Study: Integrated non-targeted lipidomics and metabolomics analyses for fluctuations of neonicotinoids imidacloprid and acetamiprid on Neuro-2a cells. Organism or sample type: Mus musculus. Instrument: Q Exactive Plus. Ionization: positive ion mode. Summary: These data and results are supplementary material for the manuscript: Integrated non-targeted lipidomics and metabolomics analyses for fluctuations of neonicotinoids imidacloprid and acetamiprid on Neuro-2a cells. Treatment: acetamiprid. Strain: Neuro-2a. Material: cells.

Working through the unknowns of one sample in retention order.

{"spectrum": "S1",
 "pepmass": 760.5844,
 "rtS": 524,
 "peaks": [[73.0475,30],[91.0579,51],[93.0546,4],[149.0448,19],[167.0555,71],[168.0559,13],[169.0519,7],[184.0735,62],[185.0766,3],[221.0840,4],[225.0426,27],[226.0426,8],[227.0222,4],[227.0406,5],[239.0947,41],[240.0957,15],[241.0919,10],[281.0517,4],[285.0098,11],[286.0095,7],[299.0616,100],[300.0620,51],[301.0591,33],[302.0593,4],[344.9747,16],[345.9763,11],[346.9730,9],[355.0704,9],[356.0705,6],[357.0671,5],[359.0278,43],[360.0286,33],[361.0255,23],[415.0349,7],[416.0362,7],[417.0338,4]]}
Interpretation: Likely siloxane background ion.

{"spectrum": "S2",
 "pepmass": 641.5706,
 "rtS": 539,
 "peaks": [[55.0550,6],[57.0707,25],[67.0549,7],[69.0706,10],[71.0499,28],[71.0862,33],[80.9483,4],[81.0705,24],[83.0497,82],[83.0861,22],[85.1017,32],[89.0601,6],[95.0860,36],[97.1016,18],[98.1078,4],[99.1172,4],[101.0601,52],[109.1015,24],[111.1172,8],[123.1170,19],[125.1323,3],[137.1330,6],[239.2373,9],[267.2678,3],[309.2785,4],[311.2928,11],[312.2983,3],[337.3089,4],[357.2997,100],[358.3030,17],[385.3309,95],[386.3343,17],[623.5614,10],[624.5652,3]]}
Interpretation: Main product ions: 385.3309 C23H45O4+, 357.2997 C21H41O4+, 83.0497 C5H7O+. Tentatively CCCCCCCCCCCCCCCCCC(=O)OCC(CO)(CO)COC(=O)CCCCCCCCCCCCCCC or a related isomer (C39H76O6, [M+H]+).
Possible structures for C39H76O6 [M+H]+ (probability): CCCCCCCCCCCCCCCCCC(=O)OCC(CO)(CO)COC(=O)CCCCCCCCCCCCCCC, p=0.67 | CCCCCCCCCCCCCCCCCC(=O)OC(COCCO)COC(=O)CCCCCCCCCCCCCCC (in silico), p=0.03 | not listed, p=0.30

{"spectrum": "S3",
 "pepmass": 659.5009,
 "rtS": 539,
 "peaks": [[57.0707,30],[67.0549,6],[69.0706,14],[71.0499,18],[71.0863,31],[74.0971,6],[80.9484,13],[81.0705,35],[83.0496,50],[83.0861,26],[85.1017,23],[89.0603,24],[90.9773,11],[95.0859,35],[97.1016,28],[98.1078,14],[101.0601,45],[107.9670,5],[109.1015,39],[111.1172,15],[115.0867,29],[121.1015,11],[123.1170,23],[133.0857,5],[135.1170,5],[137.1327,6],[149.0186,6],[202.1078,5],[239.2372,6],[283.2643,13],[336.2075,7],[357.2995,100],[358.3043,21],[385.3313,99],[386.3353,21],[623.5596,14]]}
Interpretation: Tentative composition C39H72KO5+.

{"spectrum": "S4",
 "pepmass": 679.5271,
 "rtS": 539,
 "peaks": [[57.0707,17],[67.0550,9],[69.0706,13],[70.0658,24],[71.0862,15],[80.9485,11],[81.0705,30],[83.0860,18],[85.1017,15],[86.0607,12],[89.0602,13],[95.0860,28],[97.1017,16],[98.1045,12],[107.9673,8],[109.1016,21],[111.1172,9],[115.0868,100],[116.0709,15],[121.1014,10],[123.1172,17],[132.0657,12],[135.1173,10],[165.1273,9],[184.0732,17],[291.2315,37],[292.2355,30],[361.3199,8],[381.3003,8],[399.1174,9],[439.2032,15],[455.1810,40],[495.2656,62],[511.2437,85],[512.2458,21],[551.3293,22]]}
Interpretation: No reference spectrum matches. No confident formula. By mass alone: 115.0868 C5H11N2O+, 95.0860 C7H11+, 81.0705 C6H9+.

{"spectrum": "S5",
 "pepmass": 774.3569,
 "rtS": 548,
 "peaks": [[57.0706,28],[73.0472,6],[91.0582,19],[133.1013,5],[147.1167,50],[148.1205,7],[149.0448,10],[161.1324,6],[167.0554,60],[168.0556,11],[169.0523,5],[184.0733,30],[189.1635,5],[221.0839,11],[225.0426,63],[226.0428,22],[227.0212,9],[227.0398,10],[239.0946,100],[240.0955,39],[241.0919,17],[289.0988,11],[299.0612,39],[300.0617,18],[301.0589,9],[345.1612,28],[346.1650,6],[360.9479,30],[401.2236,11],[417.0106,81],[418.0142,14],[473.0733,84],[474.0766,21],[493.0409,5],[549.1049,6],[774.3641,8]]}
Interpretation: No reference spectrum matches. No confident formula. By mass alone: 168.0556 C10H6N3+, 147.1167 C11H15+, 57.0706 C4H9+.

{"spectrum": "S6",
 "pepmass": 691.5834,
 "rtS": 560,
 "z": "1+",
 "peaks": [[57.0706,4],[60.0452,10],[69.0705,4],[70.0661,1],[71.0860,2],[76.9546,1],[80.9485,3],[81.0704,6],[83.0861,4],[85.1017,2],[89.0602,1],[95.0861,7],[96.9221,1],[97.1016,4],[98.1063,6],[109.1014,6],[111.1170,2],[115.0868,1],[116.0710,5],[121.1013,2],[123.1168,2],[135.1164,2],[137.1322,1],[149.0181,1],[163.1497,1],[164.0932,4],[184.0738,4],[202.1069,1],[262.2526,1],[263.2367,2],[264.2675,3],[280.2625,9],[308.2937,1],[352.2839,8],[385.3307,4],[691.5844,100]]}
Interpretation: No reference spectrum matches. No confident formula. By mass alone: 95.0861 C7H11+, 81.0704 C6H9+, 60.0452 C2H6NO+.

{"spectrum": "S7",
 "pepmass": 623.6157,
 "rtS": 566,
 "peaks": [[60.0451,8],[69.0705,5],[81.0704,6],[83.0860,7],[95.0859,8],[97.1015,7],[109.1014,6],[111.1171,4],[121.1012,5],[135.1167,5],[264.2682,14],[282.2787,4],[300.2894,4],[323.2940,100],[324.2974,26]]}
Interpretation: A weak lead: Cer 40:1;O2, C40H79NO3, [M+H]+. The selected precursor is its M+1 isotope peak.

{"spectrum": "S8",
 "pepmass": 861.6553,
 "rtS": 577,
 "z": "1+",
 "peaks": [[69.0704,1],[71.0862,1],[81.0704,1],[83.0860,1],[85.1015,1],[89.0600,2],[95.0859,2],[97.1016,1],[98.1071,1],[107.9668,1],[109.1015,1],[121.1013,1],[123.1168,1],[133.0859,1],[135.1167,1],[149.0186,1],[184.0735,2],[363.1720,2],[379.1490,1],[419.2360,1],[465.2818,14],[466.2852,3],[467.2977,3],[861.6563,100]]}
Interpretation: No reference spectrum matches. No confident formula. By mass alone: 95.0859 C7H11+, 89.0600 C4H9O2+, 81.0704 C6H9+.

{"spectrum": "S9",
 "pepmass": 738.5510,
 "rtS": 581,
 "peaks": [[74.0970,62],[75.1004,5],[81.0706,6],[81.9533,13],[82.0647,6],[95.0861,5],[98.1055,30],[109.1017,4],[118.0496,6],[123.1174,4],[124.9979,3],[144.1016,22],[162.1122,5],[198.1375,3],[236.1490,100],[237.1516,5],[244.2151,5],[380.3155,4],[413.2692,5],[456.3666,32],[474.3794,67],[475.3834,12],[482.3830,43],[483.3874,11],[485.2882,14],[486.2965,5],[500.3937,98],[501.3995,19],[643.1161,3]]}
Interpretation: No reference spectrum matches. No confident formula. By mass alone: 118.0496 C4H8NO3+, 82.0647 C5H8N+, 74.0970 C4H12N+.

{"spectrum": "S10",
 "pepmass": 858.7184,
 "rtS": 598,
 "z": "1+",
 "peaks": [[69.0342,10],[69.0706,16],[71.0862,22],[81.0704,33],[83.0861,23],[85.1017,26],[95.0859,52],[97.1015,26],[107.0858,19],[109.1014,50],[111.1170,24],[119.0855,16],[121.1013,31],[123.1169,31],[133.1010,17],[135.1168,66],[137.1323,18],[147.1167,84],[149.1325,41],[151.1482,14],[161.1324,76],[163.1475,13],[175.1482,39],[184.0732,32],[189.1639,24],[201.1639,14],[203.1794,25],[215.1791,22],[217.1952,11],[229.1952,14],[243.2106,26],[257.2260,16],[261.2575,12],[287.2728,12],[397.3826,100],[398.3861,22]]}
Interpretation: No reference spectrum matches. No confident formula. By mass alone: 161.1324 C12H17+, 147.1167 C11H15+, 135.1168 C10H15+.

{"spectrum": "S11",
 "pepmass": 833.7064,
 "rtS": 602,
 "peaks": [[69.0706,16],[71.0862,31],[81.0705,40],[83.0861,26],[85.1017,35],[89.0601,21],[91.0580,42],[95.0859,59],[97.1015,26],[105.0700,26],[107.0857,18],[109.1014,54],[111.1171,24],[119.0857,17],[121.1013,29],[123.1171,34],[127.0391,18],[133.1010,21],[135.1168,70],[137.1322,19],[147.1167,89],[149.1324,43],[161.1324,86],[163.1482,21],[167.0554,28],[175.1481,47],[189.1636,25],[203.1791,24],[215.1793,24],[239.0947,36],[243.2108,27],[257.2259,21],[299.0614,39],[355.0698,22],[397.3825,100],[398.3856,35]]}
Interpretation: The ion is C51H94NO7+. Class: Steroids and steroid derivatives. The selected precursor is its M+1 isotope peak.

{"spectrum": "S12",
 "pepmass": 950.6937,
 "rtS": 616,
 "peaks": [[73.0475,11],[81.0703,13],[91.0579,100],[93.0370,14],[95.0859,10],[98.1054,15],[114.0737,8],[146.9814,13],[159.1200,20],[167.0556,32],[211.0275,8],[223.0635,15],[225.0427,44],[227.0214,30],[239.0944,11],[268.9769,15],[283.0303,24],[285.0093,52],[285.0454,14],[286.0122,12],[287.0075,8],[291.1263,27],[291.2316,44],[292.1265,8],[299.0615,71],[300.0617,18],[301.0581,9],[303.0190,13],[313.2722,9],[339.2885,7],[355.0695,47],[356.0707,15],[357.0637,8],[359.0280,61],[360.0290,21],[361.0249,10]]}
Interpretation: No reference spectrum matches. No confident formula. By mass alone: 95.0859 C7H11+, 81.0703 C6H9+.

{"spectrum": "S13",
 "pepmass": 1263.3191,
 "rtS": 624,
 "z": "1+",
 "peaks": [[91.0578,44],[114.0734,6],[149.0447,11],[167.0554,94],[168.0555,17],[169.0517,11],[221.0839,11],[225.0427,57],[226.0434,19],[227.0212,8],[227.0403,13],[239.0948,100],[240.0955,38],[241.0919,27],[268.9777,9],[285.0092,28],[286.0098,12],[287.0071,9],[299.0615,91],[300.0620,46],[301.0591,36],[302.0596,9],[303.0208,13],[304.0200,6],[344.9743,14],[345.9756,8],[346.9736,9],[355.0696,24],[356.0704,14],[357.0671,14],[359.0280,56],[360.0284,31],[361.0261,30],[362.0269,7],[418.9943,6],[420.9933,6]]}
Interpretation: Likely siloxane background ion.

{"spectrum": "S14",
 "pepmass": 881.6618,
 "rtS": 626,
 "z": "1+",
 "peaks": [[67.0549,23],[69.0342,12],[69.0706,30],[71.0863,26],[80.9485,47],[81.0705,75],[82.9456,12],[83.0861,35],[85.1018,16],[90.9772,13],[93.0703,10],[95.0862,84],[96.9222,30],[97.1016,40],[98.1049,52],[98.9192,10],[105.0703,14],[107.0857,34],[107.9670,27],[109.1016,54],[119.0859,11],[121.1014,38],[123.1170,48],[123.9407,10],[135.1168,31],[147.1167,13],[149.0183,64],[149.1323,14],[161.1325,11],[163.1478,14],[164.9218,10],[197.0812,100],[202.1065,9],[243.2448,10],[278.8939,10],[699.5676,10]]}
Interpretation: Likely CCCCCCCCCCCCCCCCCC(=O)OCC1OC(OC2CCC3(C)C(=CCC4C3CCC3(C)C(C(C)CCC(CC)C(C)C)CCC43)C2)C(O)C(O)C1O or a close isomer (C53H94O7, [M+K]+). Class: Steroids and steroid derivatives. This ion alone may not settle the call.

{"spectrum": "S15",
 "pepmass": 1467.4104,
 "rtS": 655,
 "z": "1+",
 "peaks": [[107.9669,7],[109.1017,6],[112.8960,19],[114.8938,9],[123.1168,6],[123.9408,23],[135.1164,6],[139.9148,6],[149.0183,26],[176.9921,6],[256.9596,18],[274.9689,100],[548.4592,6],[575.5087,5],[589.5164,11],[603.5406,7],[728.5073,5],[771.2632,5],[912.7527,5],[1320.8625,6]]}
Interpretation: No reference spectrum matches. No confident formula. By mass alone: 109.1017 C8H13+.

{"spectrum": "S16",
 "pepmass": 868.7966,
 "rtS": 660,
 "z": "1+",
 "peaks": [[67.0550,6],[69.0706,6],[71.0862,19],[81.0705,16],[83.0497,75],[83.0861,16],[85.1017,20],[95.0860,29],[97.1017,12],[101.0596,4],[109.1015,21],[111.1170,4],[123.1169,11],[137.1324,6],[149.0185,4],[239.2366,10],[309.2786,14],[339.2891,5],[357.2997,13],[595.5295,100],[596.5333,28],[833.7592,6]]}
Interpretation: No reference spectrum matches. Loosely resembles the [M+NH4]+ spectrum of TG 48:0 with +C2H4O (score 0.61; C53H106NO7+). No confident formula. By mass alone: 109.1015 C8H13+, 95.0860 C7H11+, 83.0497 C5H7O+.
